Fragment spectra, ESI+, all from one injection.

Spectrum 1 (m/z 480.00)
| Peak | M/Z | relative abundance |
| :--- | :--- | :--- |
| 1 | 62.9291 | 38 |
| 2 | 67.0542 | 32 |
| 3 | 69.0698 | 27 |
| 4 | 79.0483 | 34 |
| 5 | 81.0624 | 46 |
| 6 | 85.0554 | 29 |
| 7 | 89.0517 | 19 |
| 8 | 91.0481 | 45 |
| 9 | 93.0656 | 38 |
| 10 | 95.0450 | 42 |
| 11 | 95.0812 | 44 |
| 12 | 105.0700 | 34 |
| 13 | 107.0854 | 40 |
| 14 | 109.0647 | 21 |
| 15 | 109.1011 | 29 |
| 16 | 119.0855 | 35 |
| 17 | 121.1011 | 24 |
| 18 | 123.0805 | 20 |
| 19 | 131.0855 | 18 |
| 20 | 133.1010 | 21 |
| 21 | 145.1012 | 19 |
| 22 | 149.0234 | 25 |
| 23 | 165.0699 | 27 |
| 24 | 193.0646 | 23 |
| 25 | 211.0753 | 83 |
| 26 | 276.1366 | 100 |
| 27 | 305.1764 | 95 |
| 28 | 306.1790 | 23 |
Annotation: Small ions: 145.1012 C11H13+, 133.1010 C10H13+, 131.0855 C10H11+, 123.0805 C8H11O+, 121.1011 C9H13+, 119.0855 C9H11+, 109.1011 C8H13+, 109.0647 C7H9O+, 107.0854 C8H11+, 105.0700 C8H9+, 69.0698 C5H9+, 67.0542 C5H7+. Retention 11.0 min.

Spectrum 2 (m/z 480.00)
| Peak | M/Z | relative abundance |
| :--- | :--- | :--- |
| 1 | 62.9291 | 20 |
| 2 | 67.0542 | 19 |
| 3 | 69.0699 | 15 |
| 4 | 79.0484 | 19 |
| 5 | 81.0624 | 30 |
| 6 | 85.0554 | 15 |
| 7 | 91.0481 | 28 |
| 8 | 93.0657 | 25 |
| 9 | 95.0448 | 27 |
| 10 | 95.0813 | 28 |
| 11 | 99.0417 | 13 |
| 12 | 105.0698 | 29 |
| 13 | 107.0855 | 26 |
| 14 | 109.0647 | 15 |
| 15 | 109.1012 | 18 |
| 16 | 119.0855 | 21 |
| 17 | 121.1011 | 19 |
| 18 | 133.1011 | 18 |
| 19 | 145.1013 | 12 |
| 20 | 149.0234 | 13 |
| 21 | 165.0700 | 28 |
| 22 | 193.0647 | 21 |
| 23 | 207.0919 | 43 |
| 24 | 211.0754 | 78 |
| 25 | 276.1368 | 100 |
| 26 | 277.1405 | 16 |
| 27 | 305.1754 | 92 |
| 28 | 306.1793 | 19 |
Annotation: Small ions: 145.1013 C11H13+, 133.1011 C10H13+, 121.1011 C9H13+, 119.0855 C9H11+, 109.1012 C8H13+, 109.0647 C7H9O+, 107.0855 C8H11+, 105.0698 C8H9+, 69.0699 C5H9+, 67.0542 C5H7+. Retention 11.0 min.

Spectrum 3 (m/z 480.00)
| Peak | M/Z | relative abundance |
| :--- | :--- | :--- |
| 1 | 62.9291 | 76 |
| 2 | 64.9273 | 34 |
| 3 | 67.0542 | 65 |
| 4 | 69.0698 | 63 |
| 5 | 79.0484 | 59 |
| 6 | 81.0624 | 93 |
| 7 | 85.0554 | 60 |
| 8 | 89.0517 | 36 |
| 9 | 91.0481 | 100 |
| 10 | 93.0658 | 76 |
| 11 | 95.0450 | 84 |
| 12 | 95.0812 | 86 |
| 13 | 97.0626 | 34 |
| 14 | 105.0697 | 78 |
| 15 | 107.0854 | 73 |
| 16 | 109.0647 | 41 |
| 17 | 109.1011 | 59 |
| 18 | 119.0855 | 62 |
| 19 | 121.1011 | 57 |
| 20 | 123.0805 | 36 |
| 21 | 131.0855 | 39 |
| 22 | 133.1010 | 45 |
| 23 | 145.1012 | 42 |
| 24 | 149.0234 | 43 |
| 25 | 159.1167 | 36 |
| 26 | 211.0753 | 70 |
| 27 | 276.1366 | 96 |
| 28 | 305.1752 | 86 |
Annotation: Small ions: 159.1167 C12H15+, 145.1012 C11H13+, 133.1010 C10H13+, 131.0855 C10H11+, 123.0805 C8H11O+, 121.1011 C9H13+, 119.0855 C9H11+, 109.1011 C8H13+, 109.0647 C7H9O+, 107.0854 C8H11+, 105.0697 C8H9+, 69.0698 C5H9+, 67.0542 C5H7+. Retention 11.0 min.

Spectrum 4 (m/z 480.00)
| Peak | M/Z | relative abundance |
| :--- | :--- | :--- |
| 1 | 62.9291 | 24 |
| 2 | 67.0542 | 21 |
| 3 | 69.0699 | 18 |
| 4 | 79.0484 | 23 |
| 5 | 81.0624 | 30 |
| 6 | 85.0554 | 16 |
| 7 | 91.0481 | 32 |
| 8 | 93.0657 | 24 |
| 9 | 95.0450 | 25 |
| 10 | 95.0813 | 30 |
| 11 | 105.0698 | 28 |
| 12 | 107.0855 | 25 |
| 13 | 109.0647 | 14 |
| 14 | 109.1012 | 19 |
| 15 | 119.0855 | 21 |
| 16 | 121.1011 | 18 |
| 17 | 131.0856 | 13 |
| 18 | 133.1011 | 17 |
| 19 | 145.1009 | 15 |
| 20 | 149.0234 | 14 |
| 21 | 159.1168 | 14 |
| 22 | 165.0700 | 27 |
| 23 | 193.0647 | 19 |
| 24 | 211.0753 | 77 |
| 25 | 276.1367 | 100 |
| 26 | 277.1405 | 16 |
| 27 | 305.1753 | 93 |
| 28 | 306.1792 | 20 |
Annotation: Small ions: 159.1168 C12H15+, 145.1009 C11H13+, 133.1011 C10H13+, 131.0856 C10H11+, 121.1011 C9H13+, 119.0855 C9H11+, 109.1012 C8H13+, 109.0647 C7H9O+, 107.0855 C8H11+, 105.0698 C8H9+, 69.0699 C5H9+, 67.0542 C5H7+. Retention 11.0 min.

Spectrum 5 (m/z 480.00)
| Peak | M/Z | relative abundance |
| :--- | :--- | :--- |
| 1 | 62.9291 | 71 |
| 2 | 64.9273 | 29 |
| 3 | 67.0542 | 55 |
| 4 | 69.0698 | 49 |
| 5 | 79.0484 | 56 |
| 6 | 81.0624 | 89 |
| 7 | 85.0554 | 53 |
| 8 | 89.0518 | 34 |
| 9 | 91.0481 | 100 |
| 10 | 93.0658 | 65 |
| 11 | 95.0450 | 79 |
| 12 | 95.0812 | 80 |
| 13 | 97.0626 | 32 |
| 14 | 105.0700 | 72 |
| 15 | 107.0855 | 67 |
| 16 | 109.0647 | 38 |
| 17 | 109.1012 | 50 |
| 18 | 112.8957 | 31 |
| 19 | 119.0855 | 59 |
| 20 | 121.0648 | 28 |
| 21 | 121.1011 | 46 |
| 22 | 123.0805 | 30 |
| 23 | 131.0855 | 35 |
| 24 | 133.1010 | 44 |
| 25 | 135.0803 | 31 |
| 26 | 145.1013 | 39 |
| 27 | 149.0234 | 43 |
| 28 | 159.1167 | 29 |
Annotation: Small ions: 159.1167 C12H15+, 145.1013 C11H13+, 135.0803 C9H11O+, 133.1010 C10H13+, 131.0855 C10H11+, 123.0805 C8H11O+, 121.1011 C9H13+, 121.0648 C8H9O+, 119.0855 C9H11+, 109.1012 C8H13+, 109.0647 C7H9O+, 107.0855 C8H11+, 105.0700 C8H9+, 69.0698 C5H9+, 67.0542 C5H7+. Retention 10.9 min.

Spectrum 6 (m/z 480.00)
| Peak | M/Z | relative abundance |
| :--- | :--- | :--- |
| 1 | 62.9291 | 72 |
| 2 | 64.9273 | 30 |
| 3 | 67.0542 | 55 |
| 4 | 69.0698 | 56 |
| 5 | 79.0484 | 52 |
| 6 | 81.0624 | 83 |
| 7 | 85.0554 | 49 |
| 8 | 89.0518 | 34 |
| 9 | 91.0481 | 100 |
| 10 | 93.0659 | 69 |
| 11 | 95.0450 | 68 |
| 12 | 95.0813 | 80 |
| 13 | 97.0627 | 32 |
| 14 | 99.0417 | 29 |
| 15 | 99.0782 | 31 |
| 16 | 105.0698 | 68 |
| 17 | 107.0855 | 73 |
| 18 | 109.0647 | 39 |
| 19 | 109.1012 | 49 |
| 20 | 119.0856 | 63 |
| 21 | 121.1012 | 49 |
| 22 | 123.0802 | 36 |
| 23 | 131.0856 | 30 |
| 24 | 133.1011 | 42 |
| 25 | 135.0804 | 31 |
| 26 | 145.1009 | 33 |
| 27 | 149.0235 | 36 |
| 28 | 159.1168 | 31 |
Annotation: Small ions: 159.1168 C12H15+, 145.1009 C11H13+, 135.0804 C9H11O+, 133.1011 C10H13+, 131.0856 C10H11+, 123.0802 C8H11O+, 121.1012 C9H13+, 119.0856 C9H11+, 109.1012 C8H13+, 109.0647 C7H9O+, 107.0855 C8H11+, 105.0698 C8H9+, 69.0698 C5H9+, 67.0542 C5H7+. Retention 10.9 min.

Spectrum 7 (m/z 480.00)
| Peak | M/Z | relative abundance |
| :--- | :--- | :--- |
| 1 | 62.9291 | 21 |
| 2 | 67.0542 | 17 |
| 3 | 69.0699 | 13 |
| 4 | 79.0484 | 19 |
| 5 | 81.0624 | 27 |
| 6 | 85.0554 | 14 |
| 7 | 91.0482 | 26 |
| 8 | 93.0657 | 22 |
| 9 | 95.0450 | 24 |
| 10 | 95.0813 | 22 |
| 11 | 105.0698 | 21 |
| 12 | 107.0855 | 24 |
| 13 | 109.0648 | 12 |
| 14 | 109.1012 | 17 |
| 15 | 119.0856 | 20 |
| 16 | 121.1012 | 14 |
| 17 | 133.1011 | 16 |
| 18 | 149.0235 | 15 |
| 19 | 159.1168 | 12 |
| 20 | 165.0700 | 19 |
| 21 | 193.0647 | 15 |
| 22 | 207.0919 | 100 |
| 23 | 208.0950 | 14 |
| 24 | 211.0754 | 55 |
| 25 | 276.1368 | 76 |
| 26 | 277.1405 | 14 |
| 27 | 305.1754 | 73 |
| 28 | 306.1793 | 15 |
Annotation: Small ions: 159.1168 C12H15+, 133.1011 C10H13+, 121.1012 C9H13+, 119.0856 C9H11+, 109.1012 C8H13+, 109.0648 C7H9O+, 107.0855 C8H11+, 105.0698 C8H9+, 69.0699 C5H9+, 67.0542 C5H7+. Retention 11.0 min.

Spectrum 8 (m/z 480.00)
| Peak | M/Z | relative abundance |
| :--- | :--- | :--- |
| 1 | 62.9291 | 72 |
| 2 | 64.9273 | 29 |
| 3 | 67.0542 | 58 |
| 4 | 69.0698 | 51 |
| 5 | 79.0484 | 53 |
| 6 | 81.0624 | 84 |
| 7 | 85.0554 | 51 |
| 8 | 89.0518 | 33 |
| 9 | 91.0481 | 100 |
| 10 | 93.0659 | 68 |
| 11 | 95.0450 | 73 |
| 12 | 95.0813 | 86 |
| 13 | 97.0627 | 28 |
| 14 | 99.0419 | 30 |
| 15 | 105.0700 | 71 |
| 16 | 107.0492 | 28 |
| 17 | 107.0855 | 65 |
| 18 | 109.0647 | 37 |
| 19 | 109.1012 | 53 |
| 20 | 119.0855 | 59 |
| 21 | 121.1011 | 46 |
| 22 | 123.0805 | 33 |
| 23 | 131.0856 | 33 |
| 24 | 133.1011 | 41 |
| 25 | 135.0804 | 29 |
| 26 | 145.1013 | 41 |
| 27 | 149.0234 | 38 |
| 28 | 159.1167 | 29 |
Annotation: Small ions: 159.1167 C12H15+, 145.1013 C11H13+, 135.0804 C9H11O+, 133.1011 C10H13+, 131.0856 C10H11+, 123.0805 C8H11O+, 121.1011 C9H13+, 119.0855 C9H11+, 109.1012 C8H13+, 109.0647 C7H9O+, 107.0855 C8H11+, 107.0492 C7H7O+, 105.0700 C8H9+, 69.0698 C5H9+, 67.0542 C5H7+. Retention 10.9 min.

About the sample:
Source given for the study: Water
Method: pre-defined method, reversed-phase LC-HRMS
Material: river water passive sampler extract
Tags: Network
MassIVE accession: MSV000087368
